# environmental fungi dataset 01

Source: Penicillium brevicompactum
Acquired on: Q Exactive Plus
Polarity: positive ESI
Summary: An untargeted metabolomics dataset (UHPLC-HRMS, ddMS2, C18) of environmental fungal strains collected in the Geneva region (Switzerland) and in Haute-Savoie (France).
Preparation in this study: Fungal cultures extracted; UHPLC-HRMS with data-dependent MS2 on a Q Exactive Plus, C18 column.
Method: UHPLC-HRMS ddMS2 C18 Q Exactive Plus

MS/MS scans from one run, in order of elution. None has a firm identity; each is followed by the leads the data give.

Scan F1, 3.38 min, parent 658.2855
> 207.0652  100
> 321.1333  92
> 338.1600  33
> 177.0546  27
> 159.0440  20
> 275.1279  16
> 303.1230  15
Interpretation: Not annotated.

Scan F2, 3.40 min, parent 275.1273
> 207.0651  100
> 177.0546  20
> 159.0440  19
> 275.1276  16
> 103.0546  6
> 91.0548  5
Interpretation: By mass alone: 103.0546 C8H7+, 91.0548 C7H7+.

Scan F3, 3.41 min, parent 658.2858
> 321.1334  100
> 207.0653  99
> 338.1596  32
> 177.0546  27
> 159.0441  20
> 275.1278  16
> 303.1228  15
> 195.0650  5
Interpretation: Not annotated.

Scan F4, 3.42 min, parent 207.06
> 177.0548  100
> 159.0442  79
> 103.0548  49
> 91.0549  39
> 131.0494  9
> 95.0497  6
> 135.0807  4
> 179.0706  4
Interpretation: Likely calcium adduct ion: CaC6H17NO2S+. Estimated probability 0.53.

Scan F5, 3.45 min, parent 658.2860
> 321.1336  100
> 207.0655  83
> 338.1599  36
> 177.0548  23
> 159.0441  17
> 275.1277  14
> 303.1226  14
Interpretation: No confident match or formula.

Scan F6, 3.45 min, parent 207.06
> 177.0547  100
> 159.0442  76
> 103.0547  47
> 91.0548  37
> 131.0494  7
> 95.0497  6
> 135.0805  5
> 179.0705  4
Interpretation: Likely calcium adduct ion: CaC6H17NO2S+. Estimated probability 0.53.

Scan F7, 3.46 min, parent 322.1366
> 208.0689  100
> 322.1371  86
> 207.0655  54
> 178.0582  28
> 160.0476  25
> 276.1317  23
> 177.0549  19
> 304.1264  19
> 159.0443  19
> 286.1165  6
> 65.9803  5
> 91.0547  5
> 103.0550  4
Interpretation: Tentative composition C17H21O6+. What was isolated is the M+1 isotope of that ion.

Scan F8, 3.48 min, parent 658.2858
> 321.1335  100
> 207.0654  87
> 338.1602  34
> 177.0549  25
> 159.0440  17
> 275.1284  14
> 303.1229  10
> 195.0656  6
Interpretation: No annotation.

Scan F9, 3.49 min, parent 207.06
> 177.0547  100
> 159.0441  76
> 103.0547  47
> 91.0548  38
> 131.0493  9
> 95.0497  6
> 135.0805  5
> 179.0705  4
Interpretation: Likely calcium adduct ion: CaC6H17NO2S+. Estimated probability 0.53.

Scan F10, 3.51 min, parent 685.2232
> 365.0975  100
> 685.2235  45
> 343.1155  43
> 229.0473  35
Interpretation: Unknown.

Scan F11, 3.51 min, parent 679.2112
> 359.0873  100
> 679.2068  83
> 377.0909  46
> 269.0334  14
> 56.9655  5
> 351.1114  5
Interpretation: No confident match or formula.

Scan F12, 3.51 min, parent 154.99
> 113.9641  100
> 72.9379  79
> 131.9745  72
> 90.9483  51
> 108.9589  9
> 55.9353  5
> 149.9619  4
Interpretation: Reads as inorganic or metal-containing ion. Estimated probability 0.80.

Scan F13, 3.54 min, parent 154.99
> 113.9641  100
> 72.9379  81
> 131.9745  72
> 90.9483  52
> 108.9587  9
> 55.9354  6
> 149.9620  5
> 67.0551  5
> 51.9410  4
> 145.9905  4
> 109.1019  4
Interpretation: Reads as inorganic or metal-containing ion. Estimated probability 0.80.

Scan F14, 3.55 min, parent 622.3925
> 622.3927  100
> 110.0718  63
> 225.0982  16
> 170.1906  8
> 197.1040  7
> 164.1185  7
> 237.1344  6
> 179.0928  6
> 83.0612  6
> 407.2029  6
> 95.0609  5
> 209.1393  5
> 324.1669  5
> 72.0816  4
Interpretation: By mass alone: 170.1906 C11H24N+, 164.1185 C9H14N3+, 110.0718 C5H8N3+, 95.0609 C5H7N2+. Commonly read as 110.0718 (histidine immonium), though other structures fit.

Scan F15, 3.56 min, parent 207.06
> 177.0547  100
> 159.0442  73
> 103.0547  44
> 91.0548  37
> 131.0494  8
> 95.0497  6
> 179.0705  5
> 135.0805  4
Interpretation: Likely calcium adduct ion: CaC6H17NO2S+. Estimated probability 0.53.

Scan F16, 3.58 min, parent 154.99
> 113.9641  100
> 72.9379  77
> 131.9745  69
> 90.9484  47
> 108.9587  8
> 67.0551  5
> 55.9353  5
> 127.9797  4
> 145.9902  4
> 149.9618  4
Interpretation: Reads as inorganic or metal-containing ion. Estimated probability 0.80.

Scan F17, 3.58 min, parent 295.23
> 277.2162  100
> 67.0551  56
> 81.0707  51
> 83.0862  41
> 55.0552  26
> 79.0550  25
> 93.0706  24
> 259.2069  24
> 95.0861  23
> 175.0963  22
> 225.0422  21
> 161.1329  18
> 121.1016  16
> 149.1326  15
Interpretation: By mass alone: 95.0861 C7H11+.

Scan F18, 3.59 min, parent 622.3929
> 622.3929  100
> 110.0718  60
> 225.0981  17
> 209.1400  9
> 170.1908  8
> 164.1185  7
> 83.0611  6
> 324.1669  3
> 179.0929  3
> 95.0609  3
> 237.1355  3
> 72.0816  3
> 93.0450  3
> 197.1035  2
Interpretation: By mass alone: 170.1908 C11H24N+, 164.1185 C9H14N3+, 110.0718 C5H8N3+. Commonly read as 110.0718 (histidine immonium), though other structures fit.

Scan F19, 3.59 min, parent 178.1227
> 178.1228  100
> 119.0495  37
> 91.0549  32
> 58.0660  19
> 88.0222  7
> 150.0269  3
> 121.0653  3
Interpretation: By mass alone: 121.0653 C8H9O+, 91.0549 C7H7+. Commonly read as 91.0549 (benzyl or tropylium), though other structures fit.

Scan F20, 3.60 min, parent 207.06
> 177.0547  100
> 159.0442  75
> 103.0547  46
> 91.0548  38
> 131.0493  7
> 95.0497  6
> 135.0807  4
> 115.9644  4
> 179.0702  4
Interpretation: Likely calcium adduct ion: CaC6H17NO2S+. Estimated probability 0.53.

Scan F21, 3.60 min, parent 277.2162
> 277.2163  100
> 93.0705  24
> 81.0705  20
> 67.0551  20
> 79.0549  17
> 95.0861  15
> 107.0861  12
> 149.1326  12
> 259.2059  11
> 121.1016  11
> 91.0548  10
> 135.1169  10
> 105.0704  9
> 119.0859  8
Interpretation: By mass alone: 149.1326 C11H17+, 135.1169 C10H15+, 121.1016 C9H13+, 107.0861 C8H11+, 95.0861 C7H11+, 93.0705 C7H9+, 91.0548 C7H7+, 81.0705 C6H9+. Commonly read as 91.0548 (benzyl or tropylium), though other structures fit.

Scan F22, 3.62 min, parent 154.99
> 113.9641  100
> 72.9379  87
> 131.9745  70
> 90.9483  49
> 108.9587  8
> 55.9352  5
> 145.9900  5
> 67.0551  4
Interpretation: Reads as inorganic or metal-containing ion. Estimated probability 0.80.

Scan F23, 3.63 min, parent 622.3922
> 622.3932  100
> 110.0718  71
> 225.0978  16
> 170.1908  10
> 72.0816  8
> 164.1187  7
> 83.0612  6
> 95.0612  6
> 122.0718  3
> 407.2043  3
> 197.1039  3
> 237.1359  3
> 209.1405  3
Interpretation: By mass alone: 170.1908 C11H24N+, 164.1187 C9H14N3+, 110.0718 C5H8N3+. Commonly read as 110.0718 (histidine immonium), though other structures fit.

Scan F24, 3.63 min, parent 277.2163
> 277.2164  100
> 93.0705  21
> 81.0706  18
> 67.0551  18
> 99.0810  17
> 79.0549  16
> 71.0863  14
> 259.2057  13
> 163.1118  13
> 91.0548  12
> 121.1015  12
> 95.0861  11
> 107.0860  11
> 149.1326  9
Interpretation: By mass alone: 163.1118 C11H15O+, 149.1326 C11H17+, 121.1015 C9H13+, 107.0860 C8H11+, 99.0810 C6H11O+, 95.0861 C7H11+, 93.0705 C7H9+, 91.0548 C7H7+. Commonly read as 91.0548 (benzyl or tropylium), though other structures fit.

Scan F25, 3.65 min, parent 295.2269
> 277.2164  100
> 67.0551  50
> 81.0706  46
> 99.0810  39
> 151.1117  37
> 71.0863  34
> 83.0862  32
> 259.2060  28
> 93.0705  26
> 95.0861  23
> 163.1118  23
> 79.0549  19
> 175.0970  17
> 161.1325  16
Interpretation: By mass alone: 163.1118 C11H15O+, 161.1325 C12H17+, 151.1117 C10H15O+, 99.0810 C6H11O+, 95.0861 C7H11+, 93.0705 C7H9+.

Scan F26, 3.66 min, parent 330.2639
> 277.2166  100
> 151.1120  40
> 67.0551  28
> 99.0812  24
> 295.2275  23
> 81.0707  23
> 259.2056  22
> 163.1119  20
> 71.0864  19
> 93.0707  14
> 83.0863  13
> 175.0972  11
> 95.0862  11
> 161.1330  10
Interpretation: Not annotated.

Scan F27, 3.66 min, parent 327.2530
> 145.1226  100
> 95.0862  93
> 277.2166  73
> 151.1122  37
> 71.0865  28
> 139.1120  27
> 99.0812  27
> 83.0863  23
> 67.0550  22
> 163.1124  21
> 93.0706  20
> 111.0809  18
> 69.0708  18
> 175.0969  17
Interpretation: By mass alone: 151.1122 C10H15O+, 145.1226 C8H17O2+, 139.1120 C9H15O+, 111.0809 C7H11O+.

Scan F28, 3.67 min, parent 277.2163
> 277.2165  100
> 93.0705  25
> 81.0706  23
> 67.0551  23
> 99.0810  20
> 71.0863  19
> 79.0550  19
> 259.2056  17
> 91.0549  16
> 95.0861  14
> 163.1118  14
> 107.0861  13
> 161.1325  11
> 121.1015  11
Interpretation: By mass alone: 163.1118 C11H15O+, 161.1325 C12H17+, 121.1015 C9H13+, 107.0861 C8H11+, 99.0810 C6H11O+, 95.0861 C7H11+, 93.0705 C7H9+, 91.0549 C7H7+. Commonly read as 91.0549 (benzyl or tropylium), though other structures fit.

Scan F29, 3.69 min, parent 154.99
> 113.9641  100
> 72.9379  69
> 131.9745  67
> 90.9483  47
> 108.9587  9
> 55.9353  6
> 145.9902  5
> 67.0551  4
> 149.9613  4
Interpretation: Reads as inorganic or metal-containing ion. Estimated probability 0.80.
